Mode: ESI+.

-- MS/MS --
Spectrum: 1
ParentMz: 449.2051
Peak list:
84.077;21% 104.050;93% [C7H6N+]
105.054;22% 110.071;20% [C5H8N3+]
116.068;65% 130.085;30% [C6H12NO2+]
136.076;20% [C8H10NO+] 157.096;23% [C7H13N2O2+]
185.090;54% [C8H13N2O3+] 203.105;22% [C13H15O2+]
247.109;100% [C10H19N2O3S+] 316.132;70% [C13H22N3O4S+]
318.123;16% [C13H22N2O5S+•] 449.204;17% [precursor]
Call: Ion C18H33N4O7S+, likely [M+H]+ of C18H32N4O7S; structure open. Observed at 1.5 min.
Ranked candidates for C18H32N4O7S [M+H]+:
CSCCC(NC(=O)C(NC(=O)C(N)C(C)O)C(C)O)C(=O)N1CCCC1C(=O)O 0.44
other 0.56

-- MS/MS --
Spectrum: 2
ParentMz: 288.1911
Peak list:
86.095;100% [C5H12N+] 87.104;12%
118.085;13% [C5H12NO2+] 128.107;12% [C7H14NO+]
129.099;47% 130.064;34% [C9H8N+]
143.119;9% [C7H15N2O+] 157.100;11% [C12H13+]
171.116;26% 175.106;26% [C7H15N2O3+]
184.072;10% [C9H12O4+•] 227.139;16% [C11H19N2O3+ loss of C2H7NO]
229.098;10% 258.095;8%
Call: Ion C13H26N3O4+, likely [M+H]+ of C13H25N3O4; structure open. A better scan would help confirm this. Observed at 2.0 min.
Ranked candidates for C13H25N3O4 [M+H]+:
Leu-Gly-Val, CC(C)CC(N)C(=O)NCC(=O)NC(C(=O)O)C(C)C 0.25
Gly-Leu-Val, CC(C)CC(NC(=O)CN)C(=O)NC(C(=O)O)C(C)C 0.09
Gly-Ile-Val, CCC(C)C(NC(=O)CN)C(=O)NC(C(=O)O)C(C)C 0.08
Ile-Gly-Val, CCC(C)C(N)C(=O)NCC(=O)NC(C(=O)O)C(C)C 0.06
other 0.52

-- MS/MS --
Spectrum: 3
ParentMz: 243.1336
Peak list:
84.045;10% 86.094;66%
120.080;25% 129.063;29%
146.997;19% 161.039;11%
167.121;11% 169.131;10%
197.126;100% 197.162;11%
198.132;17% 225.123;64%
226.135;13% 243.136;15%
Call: Ion C11H19N2O4+, likely [M+H]+ of C11H18N2O4; structure open. Observed at 1.8 min.

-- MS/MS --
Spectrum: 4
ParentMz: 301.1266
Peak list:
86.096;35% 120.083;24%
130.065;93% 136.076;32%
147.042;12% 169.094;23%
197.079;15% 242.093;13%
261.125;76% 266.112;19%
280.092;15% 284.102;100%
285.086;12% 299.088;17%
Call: Tentative composition C13H18N4NaO3+. A better scan would help confirm this. Observed at 1.5 min.

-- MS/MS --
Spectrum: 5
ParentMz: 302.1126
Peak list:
103.047;9% 103.061;13%
113.034;10% [C4H5N2O2+] 116.072;15%
130.063;100% 132.081;12% [C9H10N+]
160.083;11% 175.020;11%
195.099;9% 199.110;9% [C14H15O+]
236.817;11% 241.147;10%
242.070;9% 284.098;17%
Call: Ion C15H16N3O4+, likely [M+H]+ of C15H15N3O4; structure open. A better scan would help confirm this. Observed at 1.9 min.

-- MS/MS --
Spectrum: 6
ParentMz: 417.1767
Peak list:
125.069;21% [C6H9N2O+] 132.082;28%
141.104;22% 144.080;21% [C10H10N+]
159.091;84% [C10H11N2+] 170.057;23%
219.111;90% [C12H15N2O2+] 237.118;44% [C7H17N4O5+]
256.143;100% [C15H18N3O+] 284.138;61% [C16H18N3O2+]
285.138;20% 303.097;44% [C15H15N2O5+]
320.129;85% 417.180;42% [precursor]
Call: Tentatively O=C(O)CC(NC(=O)C(Cc1c[nH]c2ccccc12)NC(=O)C1CCCN1)C(=O)O or a related isomer (C20H24N4O6, [M+H]+). Observed at 1.5 min.
Ranked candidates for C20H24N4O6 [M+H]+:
O=C(O)CC(NC(=O)C(Cc1c[nH]c2ccccc12)NC(=O)C1CCCN1)C(=O)O 0.56
other 0.44

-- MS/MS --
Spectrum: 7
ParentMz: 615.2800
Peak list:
129.103;17% 181.095;5%
195.112;7% [C10H15N2O2+] 205.098;9% [C11H13N2O2+]
209.090;5% 222.121;8%
240.126;5% 247.112;45%
248.113;6% 351.168;6% [C13H27N4O5S+]
352.162;5% 369.180;8%
376.151;7% 615.283;100% [precursor]
Call: Ion C26H43N6O9S+, likely [M+H]+ of C26H42N6O9S; structure open. A better scan would help confirm this. Observed at 1.3 min.

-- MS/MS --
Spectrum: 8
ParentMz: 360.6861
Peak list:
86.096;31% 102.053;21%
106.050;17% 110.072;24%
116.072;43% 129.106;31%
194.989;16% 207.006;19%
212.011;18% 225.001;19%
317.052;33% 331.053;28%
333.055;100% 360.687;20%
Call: Low-mass fragments fit 106.050 C3H8NO3+, 86.096 C5H12N+. Observed at 1.4 min.

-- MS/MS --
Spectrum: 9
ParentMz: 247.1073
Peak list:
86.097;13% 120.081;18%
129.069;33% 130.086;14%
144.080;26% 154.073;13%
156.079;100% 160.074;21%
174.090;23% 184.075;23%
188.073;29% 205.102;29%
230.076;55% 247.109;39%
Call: Ion C13H15N2O3+, likely [M+H]+ of C13H14N2O3; structure open. Observed at 1.3 min.

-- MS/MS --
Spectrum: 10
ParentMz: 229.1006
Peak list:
86.096;5% [C5H12N+] 120.078;6%
125.071;12% [C6H9N2O+] 129.102;3%
138.075;3% 145.036;3%
153.097;3% 167.013;3%
181.097;100% [C9H13N2O2+ loss of CH4S] 181.946;3%
182.099;7% 184.070;2%
204.961;4% 214.125;2%
Call: Tentatively cyclo(methionylpropyl), CSCCC1NC(=O)C2CCCN2C1=O or a related isomer (C10H16N2O2S, [M+H]+). A better scan would help confirm this. Observed at 2.1 min.
Ranked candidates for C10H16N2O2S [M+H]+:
cyclo(methionylpropyl), CSCCC1NC(=O)C2CCCN2C1=O 0.55
other 0.45

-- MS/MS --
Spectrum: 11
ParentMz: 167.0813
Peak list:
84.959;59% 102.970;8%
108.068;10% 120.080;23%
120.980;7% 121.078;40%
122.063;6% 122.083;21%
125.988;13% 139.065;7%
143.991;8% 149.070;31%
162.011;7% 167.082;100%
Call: Ion C8H11N2O2+, likely [M+H]+ of C8H10N2O2; structure open. Observed at 1.3 min.

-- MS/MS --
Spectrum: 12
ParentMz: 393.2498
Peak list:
124.110;7% 129.102;8% [C6H13N2O+]
130.062;3% 154.069;5%
154.083;5% 169.135;12%
197.129;100% [C10H17N2O2+] 198.133;13%
199.135;3% 203.103;3%
238.993;3% 335.097;3%
357.196;3% 367.857;5%
Call: Tentative composition C20H33N4O4+. Observed at 1.5 min.

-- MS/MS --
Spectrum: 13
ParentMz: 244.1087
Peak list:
84.043;8% [C4H6NO+] 100.072;10%
106.036;8% 119.047;7%
130.064;100% [C9H8N+] 131.070;9%
135.054;8% [C7H7N2O+] 146.054;11%
158.995;9% 165.092;11%
197.130;11% 198.096;9%
218.147;7% 236.075;8%
Call: Ion C13H14N3O2+, likely [M+H]+ of C13H13N3O2; structure open. A better scan would help confirm this. Observed at 1.6 min.

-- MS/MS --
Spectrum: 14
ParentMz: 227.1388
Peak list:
84.080;1% [C5H10N+] 86.060;12% [C4H8NO+]
86.096;9% [C5H12N+] 87.099;1%
114.056;3% 114.089;2%
136.113;2% [C9H14N+ loss of C2H5NO3] 153.104;2%
153.142;1% 181.095;2%
199.142;3% [C10H19N2O2+ loss of CO] 209.121;1%
212.034;1% 227.139;100% [precursor]
Call: [M+H]+ of C11H18N2O3; probably cyclo(L-Leu-L-4-Hyp), CC(C)CC1NC(=O)C2CC(O)CN2C1=O or a near isomer. Class: Carboxylic acids and derivatives. A better scan would help confirm this. Observed at 1.7 min.
Ranked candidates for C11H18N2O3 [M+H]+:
cyclo(L-Leu-L-4-Hyp), CC(C)CC1NC(=O)C2CC(O)CN2C1=O 0.23
CC(C)CC1NC(=O)C2C(O)CCN2C1=O 0.11
CCC(C)C1NC(=O)C2CC(O)CN2C1=O 0.04
other 0.62

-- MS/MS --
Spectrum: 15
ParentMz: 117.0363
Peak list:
74.944;2% 75.025;17% [C3H7S+ loss of C2H2O]
89.041;50% [C4H9S+ loss of CO] 96.002;5%
114.014;4% 117.037;100% [precursor]
Call: Ion C5H9OS+, likely [M+H]+ of C5H8OS; structure open. Observed at 1.9 min.
Ranked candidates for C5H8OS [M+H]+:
3-methylsulfanylbut-2-enal, CSC(C)=CC=O 0.08
allyl thioacetate, C=CCSC(C)=O 0.06
CSC=C(C)C=O (in silico) 0.05
4-methylsulfanylbut-3-en-2-one, CSC=CC(C)=O 0.03
other 0.78

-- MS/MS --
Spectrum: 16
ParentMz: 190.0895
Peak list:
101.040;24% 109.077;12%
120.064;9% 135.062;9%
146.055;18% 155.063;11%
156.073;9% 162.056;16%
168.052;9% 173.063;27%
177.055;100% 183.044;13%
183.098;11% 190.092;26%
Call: Tentative composition C8H16NO2S+. Some main peaks are unassigned, so the spectrum may be mixed. Observed at 1.4 min.

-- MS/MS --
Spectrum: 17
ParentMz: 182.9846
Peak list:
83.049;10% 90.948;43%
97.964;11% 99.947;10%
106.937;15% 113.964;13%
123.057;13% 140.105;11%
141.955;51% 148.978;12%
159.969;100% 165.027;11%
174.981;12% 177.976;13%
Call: Reads as inorganic or metal-containing ion. Observed at 1.2 min.

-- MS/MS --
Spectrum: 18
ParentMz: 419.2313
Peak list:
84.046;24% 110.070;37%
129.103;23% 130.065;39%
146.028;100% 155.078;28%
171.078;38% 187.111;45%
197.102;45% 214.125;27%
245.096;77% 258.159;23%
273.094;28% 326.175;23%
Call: Low-mass fragments fit 130.065 C9H8N+, 129.103 C6H13N2O+. Observed at 2.0 min.

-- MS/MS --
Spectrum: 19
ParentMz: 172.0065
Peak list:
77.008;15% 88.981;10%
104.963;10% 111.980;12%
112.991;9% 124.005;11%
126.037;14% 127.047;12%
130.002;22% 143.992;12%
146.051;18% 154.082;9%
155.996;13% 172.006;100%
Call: Tentative composition C6H6NO3S+. A better scan would help confirm this. Observed at 1.3 min.

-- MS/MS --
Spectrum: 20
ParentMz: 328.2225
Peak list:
86.095;35% [C5H12N+] 107.048;9%
116.070;100% [C5H10NO2+] 117.074;9%
120.082;23% [C8H10N+] 130.065;5% [C9H8N+]
136.074;10% [C8H10NO+] 141.087;4%
159.083;4% 182.083;7%
185.128;5% [C9H17N2O2+] 185.164;50% [C10H21N2O+]
213.161;30% 303.068;5%
Call: Tentatively Ile-Val-Pro, CCC(C)C(N)C(=O)NC(C(=O)N1CCCC1C(=O)O)C(C)C or a related isomer (C16H29N3O4, [M+H]+). Class: Carboxylic acids and derivatives. Observed at 1.9 min.
Ranked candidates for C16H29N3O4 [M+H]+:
Val-Leu-Pro, CC(C)CC(NC(=O)C(N)C(C)C)C(=O)N1CCCC1C(=O)O 0.29
Val-Ile-Pro, CCC(C)C(NC(=O)C(N)C(C)C)C(=O)N1CCCC1C(=O)O 0.14
Ile-Val-Pro, CCC(C)C(N)C(=O)NC(C(=O)N1CCCC1C(=O)O)C(C)C 0.06
Leu-Val-Pro, CC(C)CC(N)C(=O)NC(C(=O)N1CCCC1C(=O)O)C(C)C 0.05
other 0.46

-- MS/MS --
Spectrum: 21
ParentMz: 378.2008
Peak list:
86.098;11% 91.053;14% [C7H7+]
116.070;81% [C5H10NO2+] 120.076;12% [C3H10N3O2+]
127.088;12% 129.100;14%
136.077;100% [C8H10NO+] 161.069;10%
173.091;14% [C7H13N2O3+] 235.147;70% [C18H19+]
236.145;19% [C17H18N+] 263.141;33% [C17H17N3+•]
307.155;11% [C17H23O5+ loss of C2H5N3] 378.202;9% [precursor]
Call: Tentatively Tyr-Val-Pro, CC(C)C(NC(=O)C(N)Cc1ccc(O)cc1)C(=O)N1CCCC1C(=O)O or a related isomer (C19H27N3O5, [M+H]+). Class: Carboxylic acids and derivatives. Observed at 1.3 min.
Ranked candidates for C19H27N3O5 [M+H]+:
Tyr-Val-Pro, CC(C)C(NC(=O)C(N)Cc1ccc(O)cc1)C(=O)N1CCCC1C(=O)O 0.63
Val-Tyr-Pro, CC(C)C(N)C(=O)NC(Cc1ccc(O)cc1)C(=O)N1CCCC1C(=O)O 0.06
other 0.31

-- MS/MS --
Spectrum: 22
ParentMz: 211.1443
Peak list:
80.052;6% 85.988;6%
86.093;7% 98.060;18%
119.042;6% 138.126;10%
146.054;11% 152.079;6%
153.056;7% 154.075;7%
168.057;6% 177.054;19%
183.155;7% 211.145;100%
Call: Tentative composition C11H19N2O2+. Observed at 1.4 min.

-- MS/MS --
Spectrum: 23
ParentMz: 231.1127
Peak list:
130.070;16% 143.072;58% [C10H9N+•]
144.082;9% 146.062;8%
154.066;11% 156.080;7% [C11H10N+ loss of C2H5NO2]
157.090;9% 158.097;100% [C11H12N+ loss of C2H3NO2]
159.100;9% 168.080;14% [C12H10N+ loss of CH5NO2]
169.087;9% 188.067;7%
214.087;39% 231.117;34%
Call: [M+H]+ of C13H14N2O2, probably Tetrahydroharman-3-carboxylic acid, CC1NC(C(=O)O)Cc2c1[nH]c1ccccc21. Class: Harmala alkaloids. A better scan would help confirm this. Observed at 1.6 min.
Ranked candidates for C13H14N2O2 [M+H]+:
Tetrahydroharman-3-carboxylic acid, CC1NC(C(=O)O)Cc2c1[nH]c1ccccc21 0.80
other 0.20

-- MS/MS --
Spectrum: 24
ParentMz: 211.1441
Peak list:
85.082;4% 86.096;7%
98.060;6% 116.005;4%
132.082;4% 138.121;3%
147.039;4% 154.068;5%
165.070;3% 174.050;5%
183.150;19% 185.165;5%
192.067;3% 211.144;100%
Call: Composition C11H19N2O2+; not identified further. Observed at 2.0 min.

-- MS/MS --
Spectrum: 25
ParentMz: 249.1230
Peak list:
86.095;14% [C5H12N+] 91.054;100% [C7H7+]
103.055;27% 120.078;34%
121.062;13% [C3H9N2O3+] 129.108;14%
148.106;14% 157.070;15%
175.085;24% [C10H11N2O+ loss of C3H6O2] 177.001;13%
179.062;13% 203.117;45% [C12H15N2O+ loss of CH2O2]
231.114;47% 236.099;16%
Call: Ion C13H17N2O3+, likely [M+H]+ of C13H16N2O3; structure open. A better scan would help confirm this. Observed at 1.4 min.
Ranked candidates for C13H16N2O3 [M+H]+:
2-oxo-5-phenyl-N-propyl-1,3-oxazolidine-3-carboxamide, CCCNC(=O)N1CC(c2ccccc2)OC1=O 0.19
5-benzyl-3-(2-hydroxypropyl)imidazolidine-2,4-dione, CC(O)CN1C(=O)NC(Cc2ccccc2)C1=O 0.10
other 0.71

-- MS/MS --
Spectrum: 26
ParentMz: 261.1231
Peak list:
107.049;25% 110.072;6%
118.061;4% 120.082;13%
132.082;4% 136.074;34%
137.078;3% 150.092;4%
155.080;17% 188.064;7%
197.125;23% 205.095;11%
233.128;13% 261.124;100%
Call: Composition C14H17N2O3+; not identified further. Observed at 1.3 min.

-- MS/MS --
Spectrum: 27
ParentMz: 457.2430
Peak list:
86.098;2% 107.048;4%
136.076;15% [C8H10NO+] 154.076;3%
155.079;4% 169.133;2%
197.092;4% 197.127;38% [C10H17N2O2+]
198.132;4% 217.115;1%
261.123;100% [C14H17N2O3+] 262.128;12%
373.181;1% 421.205;3%
Call: Tentatively Mabetailiamide, CC(C)C1NC(=O)C2CCCN2C(=O)C(Cc2ccc(O)cc2)NC(=O)C2CCCN2C1=O or a related isomer (C24H32N4O5, [M+H]+). Class: Carboxylic acids and derivatives. Observed at 1.5 min.
Ranked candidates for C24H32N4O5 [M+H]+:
Mabetailiamide, CC(C)C1NC(=O)C2CCCN2C(=O)C(Cc2ccc(O)cc2)NC(=O)C2CCCN2C1=O 0.59
other 0.41

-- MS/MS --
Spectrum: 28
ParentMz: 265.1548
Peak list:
80.048;13% 86.095;11% [C5H12N+]
87.079;59% [C5H11O+] 110.071;11%
116.069;58% [C5H10NO2+] 120.079;100%
121.081;12% 130.065;17% [C9H8N+]
150.066;12% [C9H10O2+•] 162.062;16%
166.087;66% 183.053;13%
228.096;22% 237.113;12%
Call: Ion C14H21N2O3+, likely [M+H]+ of C14H20N2O3; structure open. Observed at 1.6 min.
Ranked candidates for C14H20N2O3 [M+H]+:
2-(5-aminopentanoylamino)-3-phenylpropanoic acid, NCCCCC(=O)NC(Cc1ccccc1)C(=O)O 0.09
Phenamide, CC(C)(N)CC(=O)NC(Cc1ccccc1)C(=O)O 0.05
other 0.86

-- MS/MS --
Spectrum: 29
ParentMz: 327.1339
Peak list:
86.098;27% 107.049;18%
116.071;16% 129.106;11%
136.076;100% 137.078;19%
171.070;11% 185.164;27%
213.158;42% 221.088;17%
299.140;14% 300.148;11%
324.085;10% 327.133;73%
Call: Ion C18H19N2O4+, likely [M+H]+ of C18H18N2O4; structure open. Observed at 1.7 min.

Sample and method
Study organism: Homo sapiens
Mass spectrometer: maXis
Medium: reinforced clostridial medium
Material: culture supernatant
Strain: Propionibacterium acnes HL005PA2
Extract: SPE, 100% methanol elution
Method: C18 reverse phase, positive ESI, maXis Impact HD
Setting: anaerobic
Project: HMP cultures full set
Keywords: bacteria, cultures, gut
Repository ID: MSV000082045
